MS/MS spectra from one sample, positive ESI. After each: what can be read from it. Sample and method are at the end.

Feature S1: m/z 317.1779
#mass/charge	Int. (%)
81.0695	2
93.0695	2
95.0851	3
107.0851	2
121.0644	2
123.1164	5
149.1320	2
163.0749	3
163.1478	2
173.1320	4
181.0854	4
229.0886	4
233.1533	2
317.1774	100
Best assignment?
Best ion formula, uncertain: C16H29O4S+. Another ion of the same compound would help confirm this. RT = 225 s.
Assigned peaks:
81.0695 = C6H9+
93.0695 = C7H9+
95.0851 = C7H11+
107.0851 = C8H11+
121.0644 = C8H9O+
123.1164 = C9H15+
149.1320 = C11H17+
163.0749 = C10H11O2+
163.1478 = C12H19+
173.1320 = C13H17+
181.0854 = C10H13O3+
229.0886 = C11H17O3S+ (C5H12O lost)
233.1533 = C15H21O2+ (CH8O2S lost)
317.1774 = C16H29O4S+ (precursor)

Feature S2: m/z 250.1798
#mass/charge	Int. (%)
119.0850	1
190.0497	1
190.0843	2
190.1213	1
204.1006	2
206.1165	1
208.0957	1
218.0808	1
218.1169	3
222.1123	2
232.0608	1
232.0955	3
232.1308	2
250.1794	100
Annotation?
Best ion formula, uncertain: C15H24NO2+. The call may need more than this one scan. RT = 229 s

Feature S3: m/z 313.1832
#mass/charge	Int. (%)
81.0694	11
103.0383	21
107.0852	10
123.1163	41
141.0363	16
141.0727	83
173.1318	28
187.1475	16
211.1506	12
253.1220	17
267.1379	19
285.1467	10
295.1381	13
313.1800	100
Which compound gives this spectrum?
Ranked ion formulas (unconfirmed): C17H29O3S+ 0.76. If C17H29O3S+: fragment formulas: 211.1506 C13H23S+, 187.1475 C14H19+, 173.1318 C13H17+, 141.0727 C8H13S+, 141.0363 C7H9OS+, 123.1163 C9H15+, 107.0852 C8H11+, 103.0383 C4H7O3+, 81.0694 C6H9+. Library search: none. RT = 255 s

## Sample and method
Source given for the study: environmental samples
Mass spectrometer: LTQ Orbitrap Elite
Material: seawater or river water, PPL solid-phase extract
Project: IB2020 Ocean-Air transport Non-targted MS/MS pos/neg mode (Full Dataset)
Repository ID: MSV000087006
